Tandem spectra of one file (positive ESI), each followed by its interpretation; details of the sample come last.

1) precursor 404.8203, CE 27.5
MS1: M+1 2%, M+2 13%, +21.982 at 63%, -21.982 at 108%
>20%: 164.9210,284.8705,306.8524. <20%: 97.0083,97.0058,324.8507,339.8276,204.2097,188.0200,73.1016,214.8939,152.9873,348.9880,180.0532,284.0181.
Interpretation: Likely inorganic or metal-containing ion. RT = 34.2 min

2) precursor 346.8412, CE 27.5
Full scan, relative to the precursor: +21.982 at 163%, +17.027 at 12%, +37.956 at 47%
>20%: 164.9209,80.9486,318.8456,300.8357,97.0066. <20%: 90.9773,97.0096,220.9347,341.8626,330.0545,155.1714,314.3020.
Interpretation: Likely inorganic or metal-containing ion. RT = 34.2 min

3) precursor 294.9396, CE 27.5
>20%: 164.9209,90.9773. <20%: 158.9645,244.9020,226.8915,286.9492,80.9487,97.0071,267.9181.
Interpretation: Likely inorganic or metal-containing ion. This scan alone may not settle the call. The spectrum may be mixed. RT = 34.2 min

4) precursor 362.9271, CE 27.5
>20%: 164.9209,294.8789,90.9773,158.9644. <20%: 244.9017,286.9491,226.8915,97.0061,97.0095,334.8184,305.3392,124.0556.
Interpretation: Likely inorganic or metal-containing ion. The spectrum may be mixed. RT = 34.1 min

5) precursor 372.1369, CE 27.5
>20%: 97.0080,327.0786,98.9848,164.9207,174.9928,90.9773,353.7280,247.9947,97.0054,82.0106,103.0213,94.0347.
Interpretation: Mass differences fit C2H7N to 327.0786. Ranked ion formulas (unconfirmed): C20H23NO4P+ (42% of fragment height). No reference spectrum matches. The spectrum may be mixed. RT = 34.2 min

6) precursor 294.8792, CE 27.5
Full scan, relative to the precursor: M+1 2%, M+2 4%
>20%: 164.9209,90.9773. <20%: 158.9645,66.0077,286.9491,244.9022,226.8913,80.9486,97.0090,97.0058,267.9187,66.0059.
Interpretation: Likely inorganic or metal-containing ion. RT = 34.2 min

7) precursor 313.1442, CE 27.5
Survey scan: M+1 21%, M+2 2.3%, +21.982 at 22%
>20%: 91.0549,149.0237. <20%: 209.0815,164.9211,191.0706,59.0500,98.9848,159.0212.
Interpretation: Likely Benzyl butyl phthalate, CCCCOC(=O)c1ccccc1C(=O)OCc1ccccc1 or a close isomer (C19H20O4, [M+H]+). Class: Benzene and substituted derivatives. RT = 34.2 min.
Peaks: 91.0549 C7H7+; 149.0237 C8H5O3+; 191.0706 C11H11O3+; 209.0815 C11H13O4+
Candidates for C19H20O4 [M+H]+, with the chance of each: Benzyl butyl phthalate, CCCCOC(=O)c1ccccc1C(=O)OCc1ccccc1 (82%); not listed (18%)

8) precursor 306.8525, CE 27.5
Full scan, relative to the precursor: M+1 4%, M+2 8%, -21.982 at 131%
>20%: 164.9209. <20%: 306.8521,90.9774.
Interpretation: Likely inorganic or metal-containing ion. RT = 34.2 min

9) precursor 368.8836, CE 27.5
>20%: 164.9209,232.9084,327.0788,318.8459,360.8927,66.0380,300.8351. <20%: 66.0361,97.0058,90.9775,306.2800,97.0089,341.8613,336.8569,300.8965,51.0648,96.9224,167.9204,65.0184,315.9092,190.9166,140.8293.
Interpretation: Likely inorganic or metal-containing ion. The spectrum may be mixed. RT = 34.1 min

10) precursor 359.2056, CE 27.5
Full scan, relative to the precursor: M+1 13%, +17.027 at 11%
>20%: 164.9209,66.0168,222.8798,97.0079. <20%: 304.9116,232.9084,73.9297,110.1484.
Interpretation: Composition C21H28NO4+; not identified further. What was isolated is the M+1 isotope of that ion. RT = 34.1 min

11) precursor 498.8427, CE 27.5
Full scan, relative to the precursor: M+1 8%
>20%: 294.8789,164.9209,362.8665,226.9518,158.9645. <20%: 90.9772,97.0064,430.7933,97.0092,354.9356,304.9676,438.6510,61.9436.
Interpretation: Likely inorganic or metal-containing ion. RT = 34.2 min

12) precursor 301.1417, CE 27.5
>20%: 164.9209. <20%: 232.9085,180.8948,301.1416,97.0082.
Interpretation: Composition C16H22NaO4+; not identified further. This ion alone may not settle the call. Much of the strong signal is not assigned to this ion. The spectrum may be mixed. RT = 34.2 min

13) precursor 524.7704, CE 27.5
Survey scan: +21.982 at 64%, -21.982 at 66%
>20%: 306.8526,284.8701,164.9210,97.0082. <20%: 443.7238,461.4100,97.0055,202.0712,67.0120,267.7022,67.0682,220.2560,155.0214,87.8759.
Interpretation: Likely inorganic or metal-containing ion. RT = 34.2 min

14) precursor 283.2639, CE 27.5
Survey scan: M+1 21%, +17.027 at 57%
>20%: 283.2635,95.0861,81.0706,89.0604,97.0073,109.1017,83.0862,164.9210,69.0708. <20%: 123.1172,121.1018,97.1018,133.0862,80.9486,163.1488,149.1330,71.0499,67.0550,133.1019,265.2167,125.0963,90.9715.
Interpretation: C18H35O2+; most likely C18H34O2 as [M+H]+. No structure assigned. This scan alone may not settle the call. RT = 34.2 min.
Peaks: 67.0550 C5H7+; 69.0708 C5H9+; 71.0499 C4H7O+; 81.0706 C6H9+; 83.0862 C6H11+; 95.0861 C7H11+; 97.1018 C7H13+; 109.1017 C8H13+; 121.1018 C9H13+; 123.1172 C9H15+; 125.0963 C8H13O+; 133.1019 C10H13+; 149.1330 C11H17+; 283.2635 C18H35O2+ precursor

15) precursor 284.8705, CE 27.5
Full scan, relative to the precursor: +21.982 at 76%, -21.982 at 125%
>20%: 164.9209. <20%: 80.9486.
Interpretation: Likely inorganic or metal-containing ion. RT = 34.2 min

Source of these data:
Sample origin: Homo sapiens
Mass spectrometer: Thermo Q Exactive Orbitrap
Strain: TERT-hWA
Method: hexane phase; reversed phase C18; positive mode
Treatment: adipogenic differentiation cocktail
Material: Adipocyte spheroids
Time: day 0
Extract: hexane phase
Data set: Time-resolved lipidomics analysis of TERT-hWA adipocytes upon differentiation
